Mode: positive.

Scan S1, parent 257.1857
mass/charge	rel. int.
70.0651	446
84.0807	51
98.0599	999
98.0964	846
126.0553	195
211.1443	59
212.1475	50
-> Best ion formula, uncertain: C13H25N2O3+. (p = 0.83) The spectrum may be mixed. Observed at 0.6 min. Collision energy 50.

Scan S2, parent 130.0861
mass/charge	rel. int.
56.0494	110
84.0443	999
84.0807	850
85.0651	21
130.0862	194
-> Mass differences fit CH2O2 to 84.0807, C2H6O to 84.0443. Main product ions: 84.0807 C5H10N+, 84.0443 C4H6NO+. [M+H]+ of C6H11NO2; best candidate, uncertain: Pipecolic acid, O=C(O)C1CCCCN1. (p = 0.70) The spectrum may be mixed. Observed at 0.6 min. Collision energy 50.
Ranked candidates for C6H11NO2 [M+H]+: 0.70 Pipecolic acid, O=C(O)C1CCCCN1; 0.30 none of these

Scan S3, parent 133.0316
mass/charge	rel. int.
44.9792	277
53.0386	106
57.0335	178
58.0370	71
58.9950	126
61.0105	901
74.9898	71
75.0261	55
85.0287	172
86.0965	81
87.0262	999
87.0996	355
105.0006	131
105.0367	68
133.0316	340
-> Mass differences fit CH2O2 to 87.0262. Peaks explained: 87.0262 C4H7S+, 61.0105 C2H5S+, 57.0335 C3H5O+, 44.9792 CHS+. Likely formula C5H8O2S ([M+H]+, ion C5H9O2S+). (p = 0.73) The spectrum may be mixed. Observed at 0.6 min. Collision energy 50.
Ranked candidates for C5H8O2S [M+H]+: 0.19 3-methylsulfanyloxolan-2-one, CSC1CCOC1=O; 0.81 none of these

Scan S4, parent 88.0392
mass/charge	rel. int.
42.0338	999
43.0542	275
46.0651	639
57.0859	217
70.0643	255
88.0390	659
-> Mass differences fit CH2O2 to 42.0338. By mass alone: 42.0338 C2H4N+. No formula scored well. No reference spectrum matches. Observed at 0.6 min. Collision energy 50.

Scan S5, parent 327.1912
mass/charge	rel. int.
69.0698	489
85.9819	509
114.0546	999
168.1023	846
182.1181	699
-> Best ion formula, uncertain: C16H27N2O5+. (p = 0.51). Observed at 0.6 min. Collision energy 50.

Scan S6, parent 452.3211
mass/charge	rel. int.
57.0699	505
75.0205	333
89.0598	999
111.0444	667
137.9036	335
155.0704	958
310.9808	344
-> Peaks explained: 155.0704 C8H11O3+, 111.0444 C6H7O2+, 89.0598 C4H9O2+, 57.0699 C4H9+. [M+NH4]+ of C22H42O8; probably Bis[2-(2-butoxyethoxy)ethyl] hexandioate, CCCCOCCOCCOC(=O)CCCCC(=O)OCCOCCOCCCC or a near isomer. (p = 0.86). Observed at 0.6 min. Collision energy 50.
Ranked candidates for C22H42O8 [M+NH4]+: 0.36 Bis[2-(2-butoxyethoxy)ethyl] hexandioate, CCCCOCCOCCOC(=O)CCCCC(=O)OCCOCCOCCCC; 0.04 bis[2-[2-(2-methylpropoxy)ethoxy]ethyl] hexanedioate, CC(C)COCCOCCOC(=O)CCCCC(=O)OCCOCCOCC(C)C; 0.60 none of these

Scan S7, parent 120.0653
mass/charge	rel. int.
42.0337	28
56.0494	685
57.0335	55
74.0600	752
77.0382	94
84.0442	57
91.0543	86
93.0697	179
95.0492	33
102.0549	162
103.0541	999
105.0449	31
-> Mass differences fit H2O to 102.0549, CH2O2 to 74.0600, CH2O2 + H2O to 56.0494. The ion is C4H10NO3+. (p = 1.00). Observed at 0.7 min. Collision energy 50.

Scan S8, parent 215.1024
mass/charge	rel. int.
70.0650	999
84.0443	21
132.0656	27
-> Likely formula C9H14N2O4 ([M+H]+, ion C9H15N2O4+). (p = 0.88) The spectrum may be mixed. Observed at 0.7 min. Collision energy 50.

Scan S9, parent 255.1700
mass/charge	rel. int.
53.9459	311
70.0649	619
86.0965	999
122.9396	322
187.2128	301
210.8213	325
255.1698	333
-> The ion is C13H23N2O3+. This scan alone may not settle the call. (p = 0.91). Observed at 0.7 min. Collision energy 50.

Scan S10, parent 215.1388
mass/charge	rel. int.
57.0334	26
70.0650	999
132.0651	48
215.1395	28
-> Fragment formulas: 132.0651 C5H10NO3+, 70.0650 C4H8N+. [M+H]+ of C10H18N2O3; probably H-Pro-Val-OH, CC(C)C(NC(=O)C1CCCN1)C(=O)O or a near isomer. (p = 0.78). Observed at 0.7 min. Collision energy 50.
Ranked candidates for C10H18N2O3 [M+H]+: 0.78 H-Pro-Val-OH, CC(C)C(NC(=O)C1CCCN1)C(=O)O; 0.22 none of these

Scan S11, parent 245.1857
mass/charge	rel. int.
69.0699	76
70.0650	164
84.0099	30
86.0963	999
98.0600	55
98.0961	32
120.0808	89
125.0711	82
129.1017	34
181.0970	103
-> Assigned ions: 120.0808 C8H10N+, 86.0963 C5H12N+, 70.0650 C4H8N+. [M+H]+ of C12H24N2O3; a weak lead is H-Leu-Ile-OH, CCC(C)C(NC(=O)C(N)CC(C)C)C(=O)O or something close to it. (p = 0.56). Observed at 0.7 min. Collision energy 50.

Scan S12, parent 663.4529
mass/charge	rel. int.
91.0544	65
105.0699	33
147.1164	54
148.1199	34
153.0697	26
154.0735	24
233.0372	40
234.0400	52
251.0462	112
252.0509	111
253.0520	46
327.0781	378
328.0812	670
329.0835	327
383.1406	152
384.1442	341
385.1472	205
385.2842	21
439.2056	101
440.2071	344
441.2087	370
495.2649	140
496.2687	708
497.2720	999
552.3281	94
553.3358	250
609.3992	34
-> Assigned ions: 495.2649 C30H40O4P+, 383.1406 C22H24O4P+, 327.0781 C18H16O4P+, 251.0462 C12H12O4P+, 147.1164 C11H15+, 91.0544 C7H7+. Likely formula C42H63O4P ([M+H]+, ion C42H64O4P+). Some main peaks are unassigned, so the spectrum may be mixed. Observed at 0.7 min. Collision energy 50.

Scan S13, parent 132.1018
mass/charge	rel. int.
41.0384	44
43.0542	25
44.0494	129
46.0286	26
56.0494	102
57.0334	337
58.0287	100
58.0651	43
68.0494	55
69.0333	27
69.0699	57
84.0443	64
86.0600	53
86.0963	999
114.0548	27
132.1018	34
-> Mass differences fit CH2O2 to 86.0963. Fragments: 86.0963 C5H12N+, 57.0334 C3H5O+, 56.0494 C3H6N+, 44.0494 C2H6N+. [M+H]+ of C6H13NO2; probably Leucine, CC(C)CC(N)C(=O)O or a near isomer. Class: Carboxylic acids and derivatives. (p = 0.83). Observed at 0.7 min. Collision energy 50.
Ranked candidates for C6H13NO2 [M+H]+: 0.83 Leucine, CC(C)CC(N)C(=O)O; 0.17 none of these

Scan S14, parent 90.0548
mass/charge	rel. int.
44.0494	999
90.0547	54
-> Mass differences fit CH2O2 to 44.0494. [M+H]+ of C3H7NO2; best candidate, uncertain: Alanine, CC(N)C(=O)O. (p = 0.51). Observed at 0.7 min. Collision energy 50.
Ranked candidates for C3H7NO2 [M+H]+: 0.51 Alanine, CC(N)C(=O)O; 0.13 Sarcosine, CNCC(=O)O; 0.36 none of these

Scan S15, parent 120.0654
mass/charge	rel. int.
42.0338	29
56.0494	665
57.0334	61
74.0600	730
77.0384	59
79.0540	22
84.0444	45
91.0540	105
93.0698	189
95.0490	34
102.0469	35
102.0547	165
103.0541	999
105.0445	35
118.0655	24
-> Mass differences fit H2O to 102.0547, CH2O2 to 74.0600, CH2O2 + H2O to 56.0494. Fragment formulas: 102.0547 C4H8NO2+, 74.0600 C3H8NO+, 57.0334 C3H5O+, 56.0494 C3H6N+. The ion is C4H10NO3+. (p = 1.00). Observed at 0.7 min. Collision energy 50.

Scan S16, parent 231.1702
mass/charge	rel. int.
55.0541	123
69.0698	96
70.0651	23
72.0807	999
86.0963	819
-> [M+H]+ of C11H22N2O3; a weak lead is ValylIsoleucine, CCC(C)C(NC(=O)C(N)C(C)C)C(=O)O or something close to it. Class: Carboxylic acids and derivatives. (p = 0.55). Observed at 0.7 min. Collision energy 50.

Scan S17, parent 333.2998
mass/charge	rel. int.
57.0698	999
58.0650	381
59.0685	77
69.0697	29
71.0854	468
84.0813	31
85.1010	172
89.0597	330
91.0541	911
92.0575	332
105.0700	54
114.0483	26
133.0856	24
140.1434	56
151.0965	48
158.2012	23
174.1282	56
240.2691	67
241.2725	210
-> Peaks explained: 91.0541 C7H7+, 85.1010 C6H13+, 71.0854 C5H11+, 57.0698 C4H9+. [M+H]+ of C19H40O4; a weak lead is 2-[2-(2-tridecoxyethoxy)ethoxy]ethanol, CCCCCCCCCCCCCOCCOCCOCCO or something close to it. (p = 0.55). Observed at 0.7 min. Collision energy 50.
Ranked candidates for C19H40O4 [M+H]+: 0.55 2-[2-(2-tridecoxyethoxy)ethoxy]ethanol, CCCCCCCCCCCCCOCCOCCOCCO; 0.06 2-[2-[2-(11-methyldodecoxy)ethoxy]ethoxy]ethanol, CC(C)CCCCCCCCCCOCCOCCOCCO; 0.39 none of these

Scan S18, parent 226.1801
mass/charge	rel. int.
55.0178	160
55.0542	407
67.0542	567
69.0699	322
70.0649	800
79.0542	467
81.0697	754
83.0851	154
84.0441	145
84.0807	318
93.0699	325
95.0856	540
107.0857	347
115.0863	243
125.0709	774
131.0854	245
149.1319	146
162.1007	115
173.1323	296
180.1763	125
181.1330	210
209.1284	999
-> Fragments: 95.0856 C7H11+, 81.0697 C6H9+, 79.0542 C6H7+, 70.0649 C4H8N+, 67.0542 C5H7+, 55.0542 C4H7+. Best ion formula, uncertain: C13H24NO2+. (p = 0.65). Observed at 0.7 min. Collision energy 50.

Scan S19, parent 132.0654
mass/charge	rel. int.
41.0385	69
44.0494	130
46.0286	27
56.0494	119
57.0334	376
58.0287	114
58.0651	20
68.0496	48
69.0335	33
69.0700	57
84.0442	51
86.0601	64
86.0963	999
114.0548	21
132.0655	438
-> Mass differences fit C2H5NO2 to 57.0334. The ion is C5H10NO3+. The spectrum may be mixed. Observed at 0.7 min. Collision energy 50.

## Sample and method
Organism or sample type: Escherichia coli
Mass spectrometer: Thermo Orbitrap Exploris 240
Time: 0 h
Strain: clinical isolate
Material: culture supernatant
Dose: 4x MIC
Title: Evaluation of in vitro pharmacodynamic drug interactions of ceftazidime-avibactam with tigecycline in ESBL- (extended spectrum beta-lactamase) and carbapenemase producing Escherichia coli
